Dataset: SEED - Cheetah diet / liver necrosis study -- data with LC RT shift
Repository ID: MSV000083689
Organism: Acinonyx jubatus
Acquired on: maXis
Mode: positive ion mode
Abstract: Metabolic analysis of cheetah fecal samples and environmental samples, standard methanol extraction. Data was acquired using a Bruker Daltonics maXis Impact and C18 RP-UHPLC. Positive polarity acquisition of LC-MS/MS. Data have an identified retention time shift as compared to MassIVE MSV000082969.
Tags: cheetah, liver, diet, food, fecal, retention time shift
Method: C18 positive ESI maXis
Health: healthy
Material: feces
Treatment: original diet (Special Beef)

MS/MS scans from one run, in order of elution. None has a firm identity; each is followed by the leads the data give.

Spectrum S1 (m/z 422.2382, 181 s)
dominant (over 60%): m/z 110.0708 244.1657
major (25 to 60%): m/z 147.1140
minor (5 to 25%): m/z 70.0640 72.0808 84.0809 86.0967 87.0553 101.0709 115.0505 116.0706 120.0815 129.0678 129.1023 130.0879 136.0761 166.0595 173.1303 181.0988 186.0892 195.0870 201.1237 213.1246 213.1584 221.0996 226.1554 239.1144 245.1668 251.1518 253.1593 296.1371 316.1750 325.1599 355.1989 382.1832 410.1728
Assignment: Fragments with one fitting formula: 129.1023 C6H13N2O+, 110.0708 C5H8N3+, 101.0709 C4H9N2O+, 86.0967 C5H12N+, 84.0809 C5H10N+. Commonly read as 110.0708 (histidine immonium), 86.0967 (leucine or isoleucine immonium), 84.0809 (lysine or pipecolate immonium), though other structures fit.

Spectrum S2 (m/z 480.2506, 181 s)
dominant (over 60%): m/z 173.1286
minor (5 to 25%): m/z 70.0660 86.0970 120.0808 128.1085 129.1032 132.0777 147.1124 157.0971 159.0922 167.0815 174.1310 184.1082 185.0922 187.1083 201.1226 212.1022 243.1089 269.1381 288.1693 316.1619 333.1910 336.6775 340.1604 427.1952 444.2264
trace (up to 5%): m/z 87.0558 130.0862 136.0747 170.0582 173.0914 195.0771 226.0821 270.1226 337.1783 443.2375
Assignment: Fragments with one fitting formula: 173.1286 C8H17N2O2+, 167.0815 C8H11N2O2+, 159.0922 C10H11N2+, 157.0971 C7H13N2O2+, 86.0970 C5H12N+.

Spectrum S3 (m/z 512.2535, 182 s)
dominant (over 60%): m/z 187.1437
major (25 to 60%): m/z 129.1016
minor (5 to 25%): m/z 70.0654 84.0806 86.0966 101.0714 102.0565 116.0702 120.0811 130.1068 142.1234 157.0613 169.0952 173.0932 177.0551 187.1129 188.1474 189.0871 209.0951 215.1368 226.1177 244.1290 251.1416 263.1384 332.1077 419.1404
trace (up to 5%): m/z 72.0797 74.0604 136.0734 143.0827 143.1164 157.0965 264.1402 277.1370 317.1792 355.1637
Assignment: Fragments with one fitting formula: 157.0613 C6H9N2O3+, 120.0811 C8H10N+, 116.0702 C5H10NO2+, 101.0714 C4H9N2O+, 86.0966 C5H12N+.

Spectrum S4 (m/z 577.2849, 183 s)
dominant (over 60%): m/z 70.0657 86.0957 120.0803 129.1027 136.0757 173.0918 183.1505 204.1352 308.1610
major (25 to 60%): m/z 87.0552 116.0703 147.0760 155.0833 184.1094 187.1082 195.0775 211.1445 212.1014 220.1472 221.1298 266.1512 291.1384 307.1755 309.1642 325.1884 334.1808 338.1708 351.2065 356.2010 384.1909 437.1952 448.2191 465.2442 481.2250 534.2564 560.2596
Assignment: Mass differences fit NH3 to 560.2596. Fragments with one fitting formula: 173.0918 C7H13N2O3+, 136.0757 C8H10NO+, 129.1027 C6H13N2O+, 120.0803 C8H10N+, 70.0657 C4H8N+. Commonly read as 136.0757 (tyrosine immonium), 120.0803 (phenylalanine immonium), 70.0657 (proline immonium), though other structures fit.

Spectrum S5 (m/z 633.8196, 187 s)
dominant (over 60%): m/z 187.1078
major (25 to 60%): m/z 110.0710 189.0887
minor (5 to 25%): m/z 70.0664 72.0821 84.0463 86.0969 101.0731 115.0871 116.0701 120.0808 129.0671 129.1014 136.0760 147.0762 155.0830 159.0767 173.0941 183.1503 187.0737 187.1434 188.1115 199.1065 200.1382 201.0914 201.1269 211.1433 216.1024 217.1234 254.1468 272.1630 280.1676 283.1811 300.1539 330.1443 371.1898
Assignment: Fragments with one fitting formula: 147.0762 C5H11N2O3+, 136.0760 C8H10NO+, 115.0871 C5H11N2O+, 110.0710 C5H8N3+, 86.0969 C5H12N+. Commonly read as 110.0710 (histidine immonium), 86.0969 (leucine or isoleucine immonium), though other structures fit.

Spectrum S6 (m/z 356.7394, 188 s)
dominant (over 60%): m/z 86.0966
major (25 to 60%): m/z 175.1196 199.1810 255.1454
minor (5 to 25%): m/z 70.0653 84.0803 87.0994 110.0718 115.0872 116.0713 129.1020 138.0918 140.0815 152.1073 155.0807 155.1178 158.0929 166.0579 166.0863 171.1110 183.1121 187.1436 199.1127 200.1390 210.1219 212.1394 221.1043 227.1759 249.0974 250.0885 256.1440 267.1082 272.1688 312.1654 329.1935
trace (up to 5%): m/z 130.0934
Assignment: Fragments with one fitting formula: 140.0815 C6H10N3O+, 116.0713 C5H10NO2+, 110.0718 C5H8N3+, 86.0966 C5H12N+, 70.0653 C4H8N+. Commonly read as 86.0966 (leucine or isoleucine immonium), though other structures fit.

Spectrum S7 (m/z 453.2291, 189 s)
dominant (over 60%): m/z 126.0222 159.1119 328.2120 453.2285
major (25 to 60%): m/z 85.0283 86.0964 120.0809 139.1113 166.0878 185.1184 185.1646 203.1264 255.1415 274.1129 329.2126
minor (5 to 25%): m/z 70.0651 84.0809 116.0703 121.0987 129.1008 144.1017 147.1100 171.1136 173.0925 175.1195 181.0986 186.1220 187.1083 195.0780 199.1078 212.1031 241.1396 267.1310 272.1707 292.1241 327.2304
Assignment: Likely formula C19H36N2O8S ([M+H]+, ion C19H37N2O8S+). Estimated probability 0.83.
Chance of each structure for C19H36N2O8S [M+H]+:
C[N+](C)(C)CC(CC(=O)[O-])OC(=O)CCCCCCCCC(=O)NCCS(=O)(=O)O (in silico) (21%)
not listed (79%)

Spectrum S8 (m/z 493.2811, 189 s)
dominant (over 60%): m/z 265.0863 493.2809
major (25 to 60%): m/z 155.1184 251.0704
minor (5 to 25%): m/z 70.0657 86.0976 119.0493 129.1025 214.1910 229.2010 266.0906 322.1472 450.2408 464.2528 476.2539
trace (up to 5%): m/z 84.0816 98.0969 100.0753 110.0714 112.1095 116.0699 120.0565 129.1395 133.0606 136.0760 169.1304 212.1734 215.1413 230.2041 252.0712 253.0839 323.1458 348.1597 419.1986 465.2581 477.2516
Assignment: Tentatively O=C1C2c3cc(ccc3OC2c2ccc(O)cc2)C2CC(O)=NCCCN1CCCCNCCCN2 or a related isomer (C28H36N4O4, [M+H]+). Estimated probability 0.51.
Chance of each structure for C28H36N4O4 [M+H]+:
O=C1C2c3cc(ccc3OC2c2ccc(O)cc2)C2CC(O)=NCCCN1CCCCNCCCN2 (35%)
O=C1CC2NCCCNCCCCN(CCCN1)C(=O)C=Cc1ccc(O)c(c1)Oc1ccc2cc1 (12%)
O=C1CC2NCCCNCCCCN(CCCN1)C(=O)C1c3c(cccc32)OC1c1ccc(O)cc1 (11%)
O=C1CC2NCCCCNCCCN(CCCN1)C(=O)C1c3cc2ccc3OC1c1ccc(O)cc1 (6%)
not listed (36%)

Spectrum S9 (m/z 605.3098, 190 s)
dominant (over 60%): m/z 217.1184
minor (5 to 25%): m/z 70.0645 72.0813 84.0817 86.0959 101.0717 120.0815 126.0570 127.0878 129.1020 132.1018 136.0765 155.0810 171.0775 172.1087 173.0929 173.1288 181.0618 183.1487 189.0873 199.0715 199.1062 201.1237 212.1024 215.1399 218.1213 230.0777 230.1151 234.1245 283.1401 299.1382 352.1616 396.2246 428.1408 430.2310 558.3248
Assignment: Fragments with one fitting formula: 173.1288 C8H17N2O2+, 132.1018 C6H14NO2+, 129.1020 C6H13N2O+, 72.0813 C4H10N+.

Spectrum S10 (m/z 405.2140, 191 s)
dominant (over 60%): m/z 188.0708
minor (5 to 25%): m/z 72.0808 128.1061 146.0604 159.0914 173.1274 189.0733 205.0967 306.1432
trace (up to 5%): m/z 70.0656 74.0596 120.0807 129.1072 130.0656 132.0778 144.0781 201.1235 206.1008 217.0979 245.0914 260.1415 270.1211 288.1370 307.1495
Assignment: [M+H]+ of C20H28N4O5; probably CC(C)C(N)C(=O)NC(C(=O)NC(Cc1c[nH]c2ccccc12)C(=O)O)C(C)O or a near isomer. Likely class: Polypeptides. Estimated probability 0.73.
Chance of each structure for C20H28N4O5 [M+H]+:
CC(C)C(N)C(=O)NC(C(=O)NC(Cc1c[nH]c2ccccc12)C(=O)O)C(C)O (73%)
not listed (27%)

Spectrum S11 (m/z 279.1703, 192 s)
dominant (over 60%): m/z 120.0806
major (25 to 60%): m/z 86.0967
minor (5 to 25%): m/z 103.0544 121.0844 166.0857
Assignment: Tentatively H-Phe-Leu-OH, CC(C)CC(NC(=O)C(N)Cc1ccccc1)C(=O)O or a related isomer (C15H22N2O3, [M+H]+). Likely class: Carboxylic acids and derivatives. Estimated probability 0.54.

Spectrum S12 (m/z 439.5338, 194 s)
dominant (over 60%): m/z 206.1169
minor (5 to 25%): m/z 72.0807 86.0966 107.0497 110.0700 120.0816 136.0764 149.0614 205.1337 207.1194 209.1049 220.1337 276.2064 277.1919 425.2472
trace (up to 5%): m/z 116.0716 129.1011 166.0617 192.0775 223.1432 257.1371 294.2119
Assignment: Fragments with one fitting formula: 107.0497 C7H7O+, 86.0966 C5H12N+, 72.0807 C4H10N+.

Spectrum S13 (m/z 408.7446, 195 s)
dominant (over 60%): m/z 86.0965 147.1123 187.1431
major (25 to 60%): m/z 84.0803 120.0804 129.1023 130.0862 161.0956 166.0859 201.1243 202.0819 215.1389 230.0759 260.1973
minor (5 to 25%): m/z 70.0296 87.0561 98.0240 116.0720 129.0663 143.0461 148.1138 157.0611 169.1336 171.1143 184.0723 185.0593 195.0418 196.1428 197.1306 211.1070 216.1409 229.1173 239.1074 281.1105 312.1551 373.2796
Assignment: Fragments with one fitting formula: 130.0862 C6H12NO2+, 129.1023 C6H13N2O+, 120.0804 C8H10N+, 86.0965 C5H12N+, 84.0803 C5H10N+. Commonly read as 120.0804 (phenylalanine immonium), 84.0803 (lysine or pipecolate immonium), though other structures fit.

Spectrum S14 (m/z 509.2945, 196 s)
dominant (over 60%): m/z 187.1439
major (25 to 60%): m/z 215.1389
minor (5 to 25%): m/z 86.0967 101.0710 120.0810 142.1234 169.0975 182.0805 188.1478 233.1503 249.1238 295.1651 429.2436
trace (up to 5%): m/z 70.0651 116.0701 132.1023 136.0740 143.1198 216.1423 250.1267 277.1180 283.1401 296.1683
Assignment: Likely formula C25H40N4O7 ([M+H]+, ion C25H41N4O7+). Estimated probability 0.88.

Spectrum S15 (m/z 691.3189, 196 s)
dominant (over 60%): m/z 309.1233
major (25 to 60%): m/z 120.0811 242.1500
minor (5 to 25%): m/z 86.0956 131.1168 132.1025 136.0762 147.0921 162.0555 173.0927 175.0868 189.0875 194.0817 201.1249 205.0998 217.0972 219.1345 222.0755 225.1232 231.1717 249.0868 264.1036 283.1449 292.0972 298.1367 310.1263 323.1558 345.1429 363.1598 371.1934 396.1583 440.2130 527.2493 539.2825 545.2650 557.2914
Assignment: Tentative composition C33H47N4O12+. This scan alone may not settle the call. Estimated probability 0.69.

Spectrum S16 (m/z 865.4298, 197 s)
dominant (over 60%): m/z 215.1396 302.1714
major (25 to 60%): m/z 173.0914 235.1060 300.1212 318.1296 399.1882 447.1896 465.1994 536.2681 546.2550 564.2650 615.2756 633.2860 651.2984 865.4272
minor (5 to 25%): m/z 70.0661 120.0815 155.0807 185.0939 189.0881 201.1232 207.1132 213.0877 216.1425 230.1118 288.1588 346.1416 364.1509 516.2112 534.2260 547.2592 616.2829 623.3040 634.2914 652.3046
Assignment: Tentative composition C39H61N8O14+. Estimated probability 0.69.
